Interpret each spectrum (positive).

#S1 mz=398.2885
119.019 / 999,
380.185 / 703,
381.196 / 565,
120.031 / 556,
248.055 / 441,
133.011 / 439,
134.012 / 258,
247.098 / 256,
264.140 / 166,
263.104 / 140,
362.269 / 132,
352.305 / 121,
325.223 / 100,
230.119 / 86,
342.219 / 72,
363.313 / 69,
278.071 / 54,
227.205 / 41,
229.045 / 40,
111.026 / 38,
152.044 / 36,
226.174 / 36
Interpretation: Tentative composition C22H40NO5+. A better scan would help confirm this. Some main peaks are unassigned, so the spectrum may be mixed. Observed at 723 s.

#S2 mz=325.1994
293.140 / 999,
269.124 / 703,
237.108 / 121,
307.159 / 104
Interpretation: Tentative composition C18H29O5+. A better scan would help confirm this. Some main peaks are unassigned, so the spectrum may be mixed. Observed at 711 s.

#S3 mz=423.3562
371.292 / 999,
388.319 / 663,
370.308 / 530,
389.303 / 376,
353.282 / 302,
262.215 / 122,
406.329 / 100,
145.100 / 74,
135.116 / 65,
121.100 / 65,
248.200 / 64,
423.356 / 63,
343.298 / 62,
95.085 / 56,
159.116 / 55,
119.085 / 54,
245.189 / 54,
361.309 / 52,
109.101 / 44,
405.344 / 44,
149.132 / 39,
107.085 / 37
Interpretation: Precursor loses NH3 to 406.329, H2O + NH3 to 388.319. Formula candidates: C25H47N2O3+ (score 0.85, explains 68%). The first would be C25H46N2O3 as [M+H]+. Under C25H47N2O3+: peaks explained: 406.329 C25H44NO3+, 405.344 C25H45N2O2+, 388.319 C25H42NO2+, 370.308 C25H40NO+, 361.309 C24H41O2+, 343.298 C24H39O+, 262.215 C17H28NO+, 248.200 C16H26NO+, 159.116 C12H15+, 145.100 C11H13+, 135.116 C10H15+, 121.100 C9H13+, 119.085 C9H11+, 109.101 C8H13+, 95.085 C7H11+. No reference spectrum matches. Observed at 725 s.

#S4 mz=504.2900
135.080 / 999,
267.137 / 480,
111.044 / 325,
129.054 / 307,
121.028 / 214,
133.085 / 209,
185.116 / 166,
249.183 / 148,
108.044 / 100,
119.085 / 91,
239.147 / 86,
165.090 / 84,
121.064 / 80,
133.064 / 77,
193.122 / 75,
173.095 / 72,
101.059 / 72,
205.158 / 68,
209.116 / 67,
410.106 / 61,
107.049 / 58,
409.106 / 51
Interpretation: Low-mass fragments fit 135.080 C9H11O+, 133.085 C6H13O3+, 129.054 C6H9O3+, 121.064 C8H9O+, 119.085 C9H11+, 111.044 C6H7O2+, 108.044 C6H6NO+, 107.049 C7H7O+, 101.059 C5H9O2+. Formula candidates: C21H47NO10P+ (score 0.11, explains 97%). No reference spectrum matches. Observed at 719 s.

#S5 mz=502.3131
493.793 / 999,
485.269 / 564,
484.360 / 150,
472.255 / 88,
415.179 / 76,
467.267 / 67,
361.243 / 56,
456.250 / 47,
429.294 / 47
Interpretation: Tentative composition C29H44NO6+. A better scan would help confirm this. Some main peaks are unassigned, so the spectrum may be mixed. Observed at 728 s.

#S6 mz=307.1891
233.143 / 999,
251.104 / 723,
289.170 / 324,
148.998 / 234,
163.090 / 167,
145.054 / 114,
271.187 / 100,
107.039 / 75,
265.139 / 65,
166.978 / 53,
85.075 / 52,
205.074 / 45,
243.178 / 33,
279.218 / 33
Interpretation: The ion is C18H27O4+. A better scan would help confirm this. Some main peaks are unassigned, so the spectrum may be mixed. Observed at 724 s.

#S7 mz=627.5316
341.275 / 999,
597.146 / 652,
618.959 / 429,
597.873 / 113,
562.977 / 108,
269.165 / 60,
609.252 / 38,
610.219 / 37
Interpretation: Tentative composition C41H71O4+. Some main peaks are unassigned, so the spectrum may be mixed. Observed at 712 s.

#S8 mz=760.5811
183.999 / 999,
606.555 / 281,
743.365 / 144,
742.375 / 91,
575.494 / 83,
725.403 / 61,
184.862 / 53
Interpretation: Tentative composition C42H83NO8P+. A better scan would help confirm this. Estimated probability 0.81. Observed at 721 s.
Peaks:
m/z 606.555 C35H77NO4P+
m/z 183.999 C3H7NO6P+

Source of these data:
Organism: Homo sapiens
Instrument: LTQ Orbitrap Velos
Preparation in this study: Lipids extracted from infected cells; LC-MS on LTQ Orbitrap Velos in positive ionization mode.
Time: 72 h post-infection
Treatment: icSARS-CoV infection
Method: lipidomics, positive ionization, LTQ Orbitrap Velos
Strain: 2B4
Dose: MOI 5
Material: cells
Data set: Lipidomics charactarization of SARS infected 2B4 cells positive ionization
